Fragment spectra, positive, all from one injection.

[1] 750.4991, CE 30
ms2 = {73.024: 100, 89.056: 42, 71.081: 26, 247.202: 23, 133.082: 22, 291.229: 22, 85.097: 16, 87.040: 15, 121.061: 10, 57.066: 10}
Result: Tentative composition C38H72NO13+. The call may need more than this one scan. Some main peaks are unassigned, so the spectrum may be mixed.

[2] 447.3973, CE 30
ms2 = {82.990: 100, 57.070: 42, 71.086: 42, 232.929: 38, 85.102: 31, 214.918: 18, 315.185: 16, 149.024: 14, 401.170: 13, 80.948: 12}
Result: By mass alone: 85.102 C6H13+, 71.086 C5H11+, 57.070 C4H9+.

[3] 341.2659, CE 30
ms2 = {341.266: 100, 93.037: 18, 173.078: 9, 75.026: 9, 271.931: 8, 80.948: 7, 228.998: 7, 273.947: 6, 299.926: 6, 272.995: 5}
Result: No confident match or formula.

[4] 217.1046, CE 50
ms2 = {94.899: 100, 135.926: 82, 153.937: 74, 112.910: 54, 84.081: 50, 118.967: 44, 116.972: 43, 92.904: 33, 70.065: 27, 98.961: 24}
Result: By mass alone: 84.081 C5H10N+, 70.065 C4H8N+.

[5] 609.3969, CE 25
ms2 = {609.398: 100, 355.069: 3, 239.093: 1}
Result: Likely siloxane background ion.

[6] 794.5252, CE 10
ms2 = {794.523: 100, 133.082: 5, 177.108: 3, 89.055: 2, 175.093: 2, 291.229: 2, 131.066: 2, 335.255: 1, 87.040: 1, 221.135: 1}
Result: Unassigned.

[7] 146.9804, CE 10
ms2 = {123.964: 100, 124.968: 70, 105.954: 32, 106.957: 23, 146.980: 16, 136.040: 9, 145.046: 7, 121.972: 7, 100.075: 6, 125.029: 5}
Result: Likely inorganic or metal-containing ion.

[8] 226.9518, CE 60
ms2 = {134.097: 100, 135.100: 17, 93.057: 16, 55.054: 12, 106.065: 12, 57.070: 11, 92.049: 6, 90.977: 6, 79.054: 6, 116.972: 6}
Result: Not annotated.

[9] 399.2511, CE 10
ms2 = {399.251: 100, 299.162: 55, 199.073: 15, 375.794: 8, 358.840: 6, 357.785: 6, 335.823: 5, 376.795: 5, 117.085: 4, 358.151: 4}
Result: [M+H]+ of C18H39O7P; a weak lead is Tri(butoxyethyl)phosphate, CCCCOCCOP(=O)(OCCOCCCC)OCCOCCCC or something close to it. Likely class: Organic phosphoric acids and derivatives.
Possible structures for C18H39O7P [M+H]+ (probability): Tri(butoxyethyl)phosphate, CCCCOCCOP(=O)(OCCOCCCC)OCCOCCCC (51%); tris[1-(2-methylpropoxy)ethyl] phosphate, CC(C)COC(C)OP(=O)(OC(C)OCC(C)C)OC(C)OCC(C)C (3%); none of these (46%)

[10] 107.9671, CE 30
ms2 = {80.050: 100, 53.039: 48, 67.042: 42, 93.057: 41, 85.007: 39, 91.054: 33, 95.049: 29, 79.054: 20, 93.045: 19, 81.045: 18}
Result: No annotation.

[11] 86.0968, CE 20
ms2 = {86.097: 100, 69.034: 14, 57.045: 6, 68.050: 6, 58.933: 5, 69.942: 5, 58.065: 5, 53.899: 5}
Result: Losses from the precursor: C2H4 to 58.065. Tentative composition C5H12N+. The call may need more than this one scan.

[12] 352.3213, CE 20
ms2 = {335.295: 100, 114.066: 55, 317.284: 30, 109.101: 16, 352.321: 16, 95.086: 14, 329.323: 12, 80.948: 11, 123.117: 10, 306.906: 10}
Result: Losses from the precursor: NH3 to 335.295, H2O + NH3 to 317.284. Tentatively the lipid FA 22:3 (C22H38O2, [M+NH4]+).

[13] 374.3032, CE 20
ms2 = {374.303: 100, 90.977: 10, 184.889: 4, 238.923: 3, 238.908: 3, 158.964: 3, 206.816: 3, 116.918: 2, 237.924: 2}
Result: Ion formula C22H41NNaO2+; adduct and structure open. This ion alone may not settle the call.

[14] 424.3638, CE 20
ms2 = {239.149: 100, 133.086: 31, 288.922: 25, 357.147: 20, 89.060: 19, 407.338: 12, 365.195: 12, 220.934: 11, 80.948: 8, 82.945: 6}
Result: Losses from the precursor: NH3 to 407.338. [M+NH4]+ of C22H46O6; a weak lead is Laureth-5, CCCCCCCCCCCCOCCOCCOCCOCCOCCO or something close to it.
Possible structures for C22H46O6 [M+NH4]+ (probability): Laureth-5, CCCCCCCCCCCCOCCOCCOCCOCCOCCO (57%); none of these (43%)

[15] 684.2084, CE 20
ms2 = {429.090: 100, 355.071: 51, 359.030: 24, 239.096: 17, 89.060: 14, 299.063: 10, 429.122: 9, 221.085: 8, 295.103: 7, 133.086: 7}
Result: Likely siloxane background ion.

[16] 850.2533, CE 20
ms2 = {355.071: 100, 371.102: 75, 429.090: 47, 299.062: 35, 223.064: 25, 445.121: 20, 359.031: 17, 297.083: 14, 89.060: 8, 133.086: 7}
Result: Likely siloxane background ion.

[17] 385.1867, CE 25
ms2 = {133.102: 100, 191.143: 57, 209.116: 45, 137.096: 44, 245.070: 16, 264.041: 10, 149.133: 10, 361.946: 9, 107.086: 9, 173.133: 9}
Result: Likely formula C19H28O8 ([M+H]+, ion C19H29O8+). This ion alone may not settle the call.

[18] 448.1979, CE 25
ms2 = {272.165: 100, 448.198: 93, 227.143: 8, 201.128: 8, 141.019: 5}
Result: Losses from the precursor: C6H8O6 to 272.165. Fragment formulas: 272.165 C17H22NO2+, 227.143 C16H19O+. Likely formula C23H29NO8 ([M+H]+, ion C23H30NO8+).

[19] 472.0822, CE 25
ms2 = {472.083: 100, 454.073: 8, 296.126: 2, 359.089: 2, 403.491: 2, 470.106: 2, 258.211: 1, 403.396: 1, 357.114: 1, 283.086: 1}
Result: Ranked ion formulas (unconfirmed): C21H23KNO7S+, score 0.10.

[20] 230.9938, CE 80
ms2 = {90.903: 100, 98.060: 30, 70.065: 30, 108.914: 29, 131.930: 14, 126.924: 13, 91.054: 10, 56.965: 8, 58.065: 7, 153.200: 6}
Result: By mass alone: 91.054 C7H7+.

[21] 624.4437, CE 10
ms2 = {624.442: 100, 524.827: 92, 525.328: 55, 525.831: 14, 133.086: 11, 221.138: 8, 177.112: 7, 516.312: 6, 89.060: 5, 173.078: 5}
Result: By mass alone: 133.086 C6H13O3+, 89.060 C4H9O2+.

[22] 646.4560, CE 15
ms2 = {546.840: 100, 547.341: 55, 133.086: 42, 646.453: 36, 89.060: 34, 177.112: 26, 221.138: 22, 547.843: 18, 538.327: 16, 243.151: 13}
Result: By mass alone: 133.086 C6H13O3+, 89.060 C4H9O2+.

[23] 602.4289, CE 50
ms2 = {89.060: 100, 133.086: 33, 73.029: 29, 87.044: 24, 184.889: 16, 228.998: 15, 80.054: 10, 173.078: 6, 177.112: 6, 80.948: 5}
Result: By mass alone: 133.086 C6H13O3+, 89.060 C4H9O2+, 87.044 C4H7O2+, 73.029 C3H5O2+.

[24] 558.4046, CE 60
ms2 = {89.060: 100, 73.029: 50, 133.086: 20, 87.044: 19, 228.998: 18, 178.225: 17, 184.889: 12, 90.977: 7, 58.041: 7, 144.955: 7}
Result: By mass alone: 133.086 C6H13O3+, 89.060 C4H9O2+, 87.044 C4H7O2+, 73.029 C3H5O2+.

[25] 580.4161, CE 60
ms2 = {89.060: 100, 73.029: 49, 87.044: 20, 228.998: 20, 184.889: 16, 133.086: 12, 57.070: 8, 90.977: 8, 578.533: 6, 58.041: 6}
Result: By mass alone: 89.060 C4H9O2+, 87.044 C4H7O2+, 73.029 C3H5O2+, 57.070 C4H9+.

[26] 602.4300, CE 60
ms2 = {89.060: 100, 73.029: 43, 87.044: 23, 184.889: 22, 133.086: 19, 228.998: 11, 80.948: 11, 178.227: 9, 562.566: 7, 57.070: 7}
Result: By mass alone: 133.086 C6H13O3+, 89.060 C4H9O2+, 87.044 C4H7O2+, 73.029 C3H5O2+, 57.070 C4H9+.

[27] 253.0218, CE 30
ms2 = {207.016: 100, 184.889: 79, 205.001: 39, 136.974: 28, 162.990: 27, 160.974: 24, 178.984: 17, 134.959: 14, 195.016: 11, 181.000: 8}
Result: Likely inorganic or metal-containing ion. A better scan would help confirm this.

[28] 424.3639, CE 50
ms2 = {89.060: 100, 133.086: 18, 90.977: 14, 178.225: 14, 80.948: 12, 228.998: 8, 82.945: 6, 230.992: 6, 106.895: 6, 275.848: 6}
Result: [M+NH4]+ of C22H46O6; a weak lead is Laureth-5, CCCCCCCCCCCCOCCOCCOCCOCCOCCO or something close to it. Likely class: Organooxygen compounds. A better scan would help confirm this.
Possible structures for C22H46O6 [M+NH4]+ (probability): Laureth-5, CCCCCCCCCCCCOCCOCCOCCOCCOCCO (68%); none of these (32%)

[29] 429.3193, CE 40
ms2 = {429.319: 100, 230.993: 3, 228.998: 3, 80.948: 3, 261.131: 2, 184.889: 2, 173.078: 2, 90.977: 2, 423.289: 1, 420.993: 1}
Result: Tentative composition C22H46NaO6+. This ion alone may not settle the call.

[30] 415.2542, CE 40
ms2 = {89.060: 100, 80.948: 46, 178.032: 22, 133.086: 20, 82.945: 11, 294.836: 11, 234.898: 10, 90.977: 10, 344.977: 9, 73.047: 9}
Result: [M+H]+ of C18H38O10, probably Nonaethylene glycol, OCCOCCOCCOCCOCCOCCOCCOCCOCCO. A better scan would help confirm this.
Possible structures for C18H38O10 [M+H]+ (probability): Nonaethylene glycol, OCCOCCOCCOCCOCCOCCOCCOCCOCCO (77%); none of these (23%)

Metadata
Study organism: Homo sapiens
Dataset: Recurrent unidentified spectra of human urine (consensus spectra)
